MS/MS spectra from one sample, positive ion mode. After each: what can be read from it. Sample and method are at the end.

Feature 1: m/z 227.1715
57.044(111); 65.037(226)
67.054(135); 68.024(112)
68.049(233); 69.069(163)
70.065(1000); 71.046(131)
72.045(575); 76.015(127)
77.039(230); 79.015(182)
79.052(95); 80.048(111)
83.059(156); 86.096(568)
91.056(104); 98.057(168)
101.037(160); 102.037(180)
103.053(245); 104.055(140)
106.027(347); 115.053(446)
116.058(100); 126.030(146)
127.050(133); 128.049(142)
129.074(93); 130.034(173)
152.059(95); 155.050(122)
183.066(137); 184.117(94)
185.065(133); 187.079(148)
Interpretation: By mass alone: 86.096 C5H12N+. Often a marker: 86.096 (leucine or isoleucine immonium); isomers are possible. Elutes at 88 s.

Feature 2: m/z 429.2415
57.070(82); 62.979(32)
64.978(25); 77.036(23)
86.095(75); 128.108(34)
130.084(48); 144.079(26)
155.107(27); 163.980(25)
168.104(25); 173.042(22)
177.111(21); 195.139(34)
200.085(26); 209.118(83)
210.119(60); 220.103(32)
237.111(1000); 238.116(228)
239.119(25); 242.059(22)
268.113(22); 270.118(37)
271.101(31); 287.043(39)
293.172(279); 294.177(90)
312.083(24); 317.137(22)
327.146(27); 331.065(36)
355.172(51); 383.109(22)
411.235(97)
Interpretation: By mass alone: 86.095 C5H12N+, 57.070 C4H9+. Elutes at 110 s.

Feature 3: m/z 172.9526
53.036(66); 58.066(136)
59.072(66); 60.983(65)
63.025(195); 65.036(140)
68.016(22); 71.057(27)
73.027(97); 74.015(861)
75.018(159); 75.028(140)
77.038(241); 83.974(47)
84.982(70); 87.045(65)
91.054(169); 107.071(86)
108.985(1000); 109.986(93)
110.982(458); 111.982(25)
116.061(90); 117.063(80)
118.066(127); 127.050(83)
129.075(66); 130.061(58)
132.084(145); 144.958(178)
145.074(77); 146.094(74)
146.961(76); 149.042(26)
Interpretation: Likely inorganic or metal-containing ion. A better scan would help confirm this. Elutes at 112 s.

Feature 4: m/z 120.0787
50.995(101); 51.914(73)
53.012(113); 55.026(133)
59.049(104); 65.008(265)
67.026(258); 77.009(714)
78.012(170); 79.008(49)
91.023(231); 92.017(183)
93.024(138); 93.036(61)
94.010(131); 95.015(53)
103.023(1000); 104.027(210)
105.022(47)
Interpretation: By mass alone: 59.049 C3H7O+. Elutes at 92 s.

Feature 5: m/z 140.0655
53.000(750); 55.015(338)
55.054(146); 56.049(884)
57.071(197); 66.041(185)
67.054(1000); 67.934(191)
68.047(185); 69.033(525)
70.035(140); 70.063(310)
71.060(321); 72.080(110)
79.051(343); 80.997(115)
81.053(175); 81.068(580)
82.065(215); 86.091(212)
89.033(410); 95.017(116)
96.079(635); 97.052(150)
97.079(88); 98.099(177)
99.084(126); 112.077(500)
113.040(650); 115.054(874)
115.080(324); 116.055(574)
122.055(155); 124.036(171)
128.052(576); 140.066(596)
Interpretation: Precursor loses H2O to 122.055. By mass alone: 72.080 C4H10N+, 71.060 C3H7N2+, 70.063 C4H8N+, 67.054 C5H7+. Often a marker: 70.063 (proline immonium); isomers are possible. Elutes at 99 s.

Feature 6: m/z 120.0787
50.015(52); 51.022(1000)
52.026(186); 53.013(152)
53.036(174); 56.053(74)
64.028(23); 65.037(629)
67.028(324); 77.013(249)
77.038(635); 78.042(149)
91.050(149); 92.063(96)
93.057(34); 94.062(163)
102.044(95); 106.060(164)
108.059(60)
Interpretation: Unknown. Elutes at 101 s.

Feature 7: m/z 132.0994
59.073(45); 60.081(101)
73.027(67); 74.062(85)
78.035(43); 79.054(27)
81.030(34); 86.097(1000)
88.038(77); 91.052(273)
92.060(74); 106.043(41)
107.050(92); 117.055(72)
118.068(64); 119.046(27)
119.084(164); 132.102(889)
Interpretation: By mass alone: 88.038 C3H6NO2+, 73.027 C3H5O2+, 60.081 C3H10N+. Elutes at 96 s.

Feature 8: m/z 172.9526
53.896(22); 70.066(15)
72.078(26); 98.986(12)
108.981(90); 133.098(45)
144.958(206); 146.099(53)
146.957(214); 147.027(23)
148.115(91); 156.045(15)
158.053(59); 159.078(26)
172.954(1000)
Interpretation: Precursor loses CO to 144.958. Elutes at 112 s.

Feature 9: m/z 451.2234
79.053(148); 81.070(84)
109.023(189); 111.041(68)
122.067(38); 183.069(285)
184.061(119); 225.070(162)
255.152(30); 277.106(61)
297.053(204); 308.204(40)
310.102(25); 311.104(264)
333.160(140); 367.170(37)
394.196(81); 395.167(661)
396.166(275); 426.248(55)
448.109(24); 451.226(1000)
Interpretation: Composition C22H36NaO8+; not identified further. This ion alone may not settle the call. Elutes at 110 s.

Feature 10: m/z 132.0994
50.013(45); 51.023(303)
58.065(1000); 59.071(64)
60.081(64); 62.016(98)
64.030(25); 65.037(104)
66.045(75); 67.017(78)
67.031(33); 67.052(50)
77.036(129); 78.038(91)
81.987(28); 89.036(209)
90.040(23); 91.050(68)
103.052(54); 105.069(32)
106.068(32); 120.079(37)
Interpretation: By mass alone: 60.081 C3H10N+, 58.065 C3H8N+. Elutes at 98 s.

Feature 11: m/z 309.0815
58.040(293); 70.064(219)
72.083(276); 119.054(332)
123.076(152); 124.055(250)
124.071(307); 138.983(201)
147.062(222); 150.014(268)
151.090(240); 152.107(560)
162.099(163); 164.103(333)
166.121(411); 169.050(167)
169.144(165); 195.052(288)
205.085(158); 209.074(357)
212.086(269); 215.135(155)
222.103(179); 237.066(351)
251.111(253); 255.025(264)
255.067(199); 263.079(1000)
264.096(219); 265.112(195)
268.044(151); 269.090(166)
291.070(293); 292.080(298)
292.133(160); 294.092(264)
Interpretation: Precursor loses H2O to 291.070. By mass alone: 70.064 C4H8N+. Often a marker: 70.064 (proline immonium); isomers are possible. Elutes at 97 s.

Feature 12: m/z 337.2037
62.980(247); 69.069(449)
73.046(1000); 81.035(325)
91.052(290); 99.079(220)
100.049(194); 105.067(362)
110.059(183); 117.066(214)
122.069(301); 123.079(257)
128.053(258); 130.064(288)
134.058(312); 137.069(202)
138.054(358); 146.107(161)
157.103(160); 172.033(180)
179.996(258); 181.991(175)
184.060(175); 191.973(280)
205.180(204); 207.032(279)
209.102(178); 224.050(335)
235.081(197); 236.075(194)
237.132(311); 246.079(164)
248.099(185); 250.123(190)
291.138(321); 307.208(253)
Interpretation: By mass alone: 100.049 C3H6N3O+, 81.035 C5H5O+, 69.069 C5H9+. Elutes at 104 s.

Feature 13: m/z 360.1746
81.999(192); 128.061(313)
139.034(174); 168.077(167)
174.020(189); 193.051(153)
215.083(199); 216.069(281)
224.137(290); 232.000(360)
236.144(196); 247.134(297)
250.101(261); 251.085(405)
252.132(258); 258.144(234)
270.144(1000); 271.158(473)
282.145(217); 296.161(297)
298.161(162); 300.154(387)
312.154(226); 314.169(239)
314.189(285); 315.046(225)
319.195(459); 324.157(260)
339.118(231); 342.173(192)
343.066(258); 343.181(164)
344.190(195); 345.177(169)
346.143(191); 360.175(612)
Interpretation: Precursor loses CH2O2 to 314.169, C2H4O2 to 300.154, CH2O2 + H2O to 296.161. Elutes at 106 s.

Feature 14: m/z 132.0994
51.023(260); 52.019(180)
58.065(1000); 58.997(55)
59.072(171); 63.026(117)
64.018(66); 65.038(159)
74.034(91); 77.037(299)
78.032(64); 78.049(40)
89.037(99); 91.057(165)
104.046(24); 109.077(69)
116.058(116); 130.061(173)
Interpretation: C6H14NO2+; most likely C6H13NO2 as [M+H]+. No structure assigned. Elutes at 96 s.
Fragment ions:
- 65.038 = C5H5+
- 58.065 = C3H8N+
- 52.019 = C3H2N+
- 51.023 = C4H3+
Possible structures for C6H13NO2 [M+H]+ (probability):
- 0.10 Alanine betaine, CC(C(=O)[O-])[N+](C)(C)C
- 0.90 none of these

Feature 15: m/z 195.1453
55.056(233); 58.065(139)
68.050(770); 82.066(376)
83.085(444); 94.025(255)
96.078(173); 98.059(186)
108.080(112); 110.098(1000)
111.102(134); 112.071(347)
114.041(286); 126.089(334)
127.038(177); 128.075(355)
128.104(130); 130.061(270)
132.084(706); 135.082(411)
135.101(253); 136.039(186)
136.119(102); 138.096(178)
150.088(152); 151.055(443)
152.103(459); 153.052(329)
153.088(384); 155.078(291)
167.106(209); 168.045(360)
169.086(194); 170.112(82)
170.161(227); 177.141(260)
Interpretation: Precursor loses C2H7N to 150.088. By mass alone: 135.101 C6H15O3+, 83.085 C6H11+, 58.065 C3H8N+. Elutes at 96 s.

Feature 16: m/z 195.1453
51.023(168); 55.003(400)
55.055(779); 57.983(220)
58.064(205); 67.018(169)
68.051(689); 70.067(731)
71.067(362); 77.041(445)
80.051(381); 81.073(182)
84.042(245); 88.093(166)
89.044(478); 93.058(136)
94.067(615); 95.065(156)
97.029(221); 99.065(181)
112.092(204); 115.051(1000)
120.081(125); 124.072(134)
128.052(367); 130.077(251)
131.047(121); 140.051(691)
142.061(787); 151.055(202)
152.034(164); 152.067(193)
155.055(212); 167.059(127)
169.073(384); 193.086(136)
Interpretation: By mass alone: 58.064 C3H8N+. Elutes at 96 s.

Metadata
Source: Antarctic bacteria
Acquired on: Agilent QTOF
Sample metadata: treatment: sodium nitroprusside (SNP); medium: R2YE
Project: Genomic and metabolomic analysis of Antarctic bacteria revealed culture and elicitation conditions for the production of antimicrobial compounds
